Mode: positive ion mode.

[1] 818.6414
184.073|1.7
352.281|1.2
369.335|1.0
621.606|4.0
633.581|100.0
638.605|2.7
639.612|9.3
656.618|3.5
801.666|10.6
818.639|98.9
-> Ion formula C47H90NNaO6P+; adduct and structure open. This ion alone may not settle the call. RT = 7.6 min

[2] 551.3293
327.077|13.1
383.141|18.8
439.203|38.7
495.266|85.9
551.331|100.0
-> Precursor loses C4H8 to 495.266. C34H48O4P+; most likely C34H47O4P as [M+H]+. No structure assigned. RT = 7.6 min.
Possible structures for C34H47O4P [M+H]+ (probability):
  bis(2,4-ditert-butylphenyl) phenyl phosphate, CC(C)(C)c1ccc(OP(=O)(Oc2ccccc2)Oc2ccc(C(C)(C)C)cc2C(C)(C)C)c(C(C)(C)C)c1: 0.28
  CC(C)(C)c1ccc(OP(=O)(Oc2ccc(C(C)(C)C)cc2)Oc2ccc(C(C)(C)C)cc2C(C)(C)C)cc1 (in silico): 0.03
  none of these: 0.69

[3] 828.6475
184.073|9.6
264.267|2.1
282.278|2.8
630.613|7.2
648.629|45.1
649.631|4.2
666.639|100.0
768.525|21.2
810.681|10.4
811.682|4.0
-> Best ion formula, uncertain: C47H91NO8P+. This scan alone may not settle the call. RT = 7.6 min

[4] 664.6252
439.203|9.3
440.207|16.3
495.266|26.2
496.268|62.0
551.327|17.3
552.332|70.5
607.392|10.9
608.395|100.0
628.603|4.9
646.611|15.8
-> Precursor loses H2O to 646.611. Best ion formula, uncertain: C42H82NO4+. Much of the strong signal is not assigned to this ion. RT = 7.8 min

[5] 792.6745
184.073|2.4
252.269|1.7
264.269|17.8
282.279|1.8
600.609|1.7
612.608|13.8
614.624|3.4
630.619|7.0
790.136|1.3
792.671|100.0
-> Precursor loses C6H10O5 to 630.619, C6H12O6 to 612.608. Probably HexCer 42:2;O2, C48H91NO8, as [M+H-H2O]+. RT = 7.9 min

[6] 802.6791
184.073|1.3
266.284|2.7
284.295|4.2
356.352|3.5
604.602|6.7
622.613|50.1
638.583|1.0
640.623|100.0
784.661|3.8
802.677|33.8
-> Precursor loses C6H10O5 to 640.623, C6H12O6 to 622.613. Probably HexCer 40:0;O3, C46H91NO9, as [M+H]+. RT = 7.9 min

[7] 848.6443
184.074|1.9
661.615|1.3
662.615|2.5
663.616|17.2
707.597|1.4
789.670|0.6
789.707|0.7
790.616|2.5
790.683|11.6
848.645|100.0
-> A weak lead: PC O-40:4, C48H90NO7P, [M+Na]+. What was isolated is the M+2 isotope of that ion. RT = 7.9 min

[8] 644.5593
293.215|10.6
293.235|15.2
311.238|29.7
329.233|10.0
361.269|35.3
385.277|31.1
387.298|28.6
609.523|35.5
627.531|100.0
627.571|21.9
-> Precursor loses NH3 to 627.531, H2O + NH3 to 609.523. Best ion formula, uncertain: C41H74NO4+. RT = 8.0 min

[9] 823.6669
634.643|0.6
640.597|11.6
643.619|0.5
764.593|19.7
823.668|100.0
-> Precursor loses C3H9N to 764.593. Probably SM 41:1;O2, C46H93N2O6P, as [M+Na]+. RT = 8.0 min

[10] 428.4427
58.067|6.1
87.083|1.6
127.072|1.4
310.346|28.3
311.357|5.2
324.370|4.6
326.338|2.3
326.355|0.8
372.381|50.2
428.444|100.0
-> C27H58NO2+; most likely C27H58NO2 as [M]+. No structure assigned. RT = 8.0 min

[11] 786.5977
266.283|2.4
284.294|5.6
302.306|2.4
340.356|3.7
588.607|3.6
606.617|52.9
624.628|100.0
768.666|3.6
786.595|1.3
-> Best ion formula, uncertain: C44H85NO8P+. RT = 8.1 min

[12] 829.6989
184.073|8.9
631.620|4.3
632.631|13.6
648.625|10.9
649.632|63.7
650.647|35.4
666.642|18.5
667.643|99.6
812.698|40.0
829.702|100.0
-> Precursor loses C6H10O5 to 667.643, C6H12O6 to 649.632. A weak lead: HexCer 42:1;O3, C48H93NO9, [M+H]+. What was isolated is the M+1 isotope of that ion. RT = 8.1 min

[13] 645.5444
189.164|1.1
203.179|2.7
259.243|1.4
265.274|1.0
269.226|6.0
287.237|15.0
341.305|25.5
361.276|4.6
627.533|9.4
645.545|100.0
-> Precursor loses H2O to 627.533. Best ion formula, uncertain: C41H73O5+. RT = 8.1 min

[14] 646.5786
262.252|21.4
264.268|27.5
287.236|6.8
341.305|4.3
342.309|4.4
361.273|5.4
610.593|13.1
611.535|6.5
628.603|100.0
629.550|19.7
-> Precursor loses NH3 to 629.550. Ion formula C41H76NO4+; adduct and structure open. RT = 8.1 min

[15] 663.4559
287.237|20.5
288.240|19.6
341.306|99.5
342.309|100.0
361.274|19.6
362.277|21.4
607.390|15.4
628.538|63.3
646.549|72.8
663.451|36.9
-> Precursor loses C4H8 to 607.390. Best ion formula, uncertain: C42H64O4P+. RT = 8.1 min

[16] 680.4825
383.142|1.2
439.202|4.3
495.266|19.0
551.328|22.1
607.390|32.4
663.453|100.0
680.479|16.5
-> Precursor loses NH3 to 663.453. [M+NH4]+ of C42H63O4P; best candidate, uncertain: Tris(2,4-di-tert-butylphenyl)phosphate, CC(C)(C)c1ccc(OP(=O)(Oc2ccc(C(C)(C)C)cc2C(C)(C)C)Oc2ccc(C(C)(C)C)cc2C(C)(C)C)c(C(C)(C)C)c1. Likely class: Organic phosphoric acids and derivatives. RT = 8.1 min.
Possible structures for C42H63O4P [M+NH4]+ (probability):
  Tris(2,4-di-tert-butylphenyl)phosphate, CC(C)(C)c1ccc(OP(=O)(Oc2ccc(C(C)(C)C)cc2C(C)(C)C)Oc2ccc(C(C)(C)C)cc2C(C)(C)C)c(C(C)(C)C)c1: 0.61
  tris(3,5-ditert-butylphenyl) phosphate, CC(C)(C)c1cc(OP(=O)(Oc2cc(C(C)(C)C)cc(C(C)(C)C)c2)Oc2cc(C(C)(C)C)cc(C(C)(C)C)c2)cc(C(C)(C)C)c1: 0.04
  none of these: 0.35

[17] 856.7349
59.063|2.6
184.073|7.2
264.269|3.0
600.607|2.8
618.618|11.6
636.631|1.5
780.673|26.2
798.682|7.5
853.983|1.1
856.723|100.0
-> Best ion formula, uncertain: C54H98NO6+. This scan alone may not settle the call. RT = 8.1 min

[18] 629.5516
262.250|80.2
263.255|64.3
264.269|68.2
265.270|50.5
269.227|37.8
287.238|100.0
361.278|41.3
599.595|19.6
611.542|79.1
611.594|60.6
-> Precursor loses H2O to 611.542. Ion formula C41H73O4+; adduct and structure open. RT = 8.1 min

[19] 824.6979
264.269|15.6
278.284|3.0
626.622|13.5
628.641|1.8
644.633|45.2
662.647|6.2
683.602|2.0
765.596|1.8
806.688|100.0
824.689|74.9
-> Precursor loses H2O to 806.688, C6H12O6 to 644.633. RT = 8.1 min

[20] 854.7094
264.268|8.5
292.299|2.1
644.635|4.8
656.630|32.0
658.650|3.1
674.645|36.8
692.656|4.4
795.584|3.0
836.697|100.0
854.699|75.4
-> Precursor loses H2O to 836.697, C6H12O6 to 674.645. A weak lead: HexCer 44:2;O3, C50H95NO9, [M+H]+. RT = 8.2 min

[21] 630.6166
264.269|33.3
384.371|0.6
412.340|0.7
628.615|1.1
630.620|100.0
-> Probably Cer 42:2;O2, C42H81NO3, as [M+H-H2O]+. RT = 8.2 min

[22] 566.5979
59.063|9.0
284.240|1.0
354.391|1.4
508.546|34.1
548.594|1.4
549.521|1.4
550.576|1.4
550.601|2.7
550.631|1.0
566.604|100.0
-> Reads as inorganic or metal-containing ion. RT = 8.3 min

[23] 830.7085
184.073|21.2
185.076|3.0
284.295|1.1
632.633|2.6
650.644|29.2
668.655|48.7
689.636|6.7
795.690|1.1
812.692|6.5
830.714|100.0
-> Precursor loses C6H10O5 to 668.655, C6H12O6 to 650.644. RT = 8.4 min

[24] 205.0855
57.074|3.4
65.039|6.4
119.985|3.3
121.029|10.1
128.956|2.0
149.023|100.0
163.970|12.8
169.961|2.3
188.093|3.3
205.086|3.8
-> Precursor loses C4H8 to 149.023. Likely Monobutyl phthalate, CCCCOC(=O)c1ccccc1C(=O)O or a close isomer (C12H14O4, [M+H-H2O]+). Likely class: Benzene and substituted derivatives. RT = 8.5 min.
Possible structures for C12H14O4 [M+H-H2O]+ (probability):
  Monobutyl phthalate, CCCCOC(=O)c1ccccc1C(=O)O: 0.39
  none of these: 0.61

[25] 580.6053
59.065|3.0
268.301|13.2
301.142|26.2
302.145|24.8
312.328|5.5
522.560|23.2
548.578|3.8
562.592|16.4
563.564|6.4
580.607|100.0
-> Precursor loses H2O to 562.592, CH4O to 548.578. RT = 8.5 min

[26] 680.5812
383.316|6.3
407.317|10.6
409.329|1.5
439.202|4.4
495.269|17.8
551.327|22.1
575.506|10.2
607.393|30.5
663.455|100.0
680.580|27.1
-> Best ion formula, uncertain: C41H78NO6+. This scan alone may not settle the call. Much of the strong signal is not assigned to this ion. RT = 8.5 min

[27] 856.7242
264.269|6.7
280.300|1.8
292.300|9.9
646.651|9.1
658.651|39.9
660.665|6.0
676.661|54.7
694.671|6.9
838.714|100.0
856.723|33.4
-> Precursor loses H2O to 838.714, C6H12O6 to 676.661. A weak lead: HexCer 44:1;O3, C50H97NO9, [M+H]+. RT = 8.6 min

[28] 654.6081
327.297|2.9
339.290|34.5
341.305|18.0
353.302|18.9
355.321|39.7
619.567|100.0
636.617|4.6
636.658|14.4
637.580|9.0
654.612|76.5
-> Precursor loses H2O + NH3 to 619.567. Candidate ion formulas, none certain: C40H80NO5+ (65% of fragment height). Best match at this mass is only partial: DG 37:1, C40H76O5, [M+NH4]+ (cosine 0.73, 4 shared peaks). RT = 8.6 min

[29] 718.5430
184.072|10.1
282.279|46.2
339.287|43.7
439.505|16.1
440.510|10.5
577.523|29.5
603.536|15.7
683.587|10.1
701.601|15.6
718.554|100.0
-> Precursor loses C2H8NO4P to 577.523. Best ion formula, uncertain: C39H77NO8P+. This scan alone may not settle the call. RT = 8.6 min

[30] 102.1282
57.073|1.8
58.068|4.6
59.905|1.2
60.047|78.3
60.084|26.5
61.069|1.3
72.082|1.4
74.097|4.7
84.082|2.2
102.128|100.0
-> Best ion formula, uncertain: C6H16N+. RT = 8.7 min

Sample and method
Source: Mus musculus
Sample metadata: strain: C57BL/6; treatment: high-fat diet plus streptozotocin, diet reversed to control; material: dorsal root ganglia; time: 24 weeks of age
Data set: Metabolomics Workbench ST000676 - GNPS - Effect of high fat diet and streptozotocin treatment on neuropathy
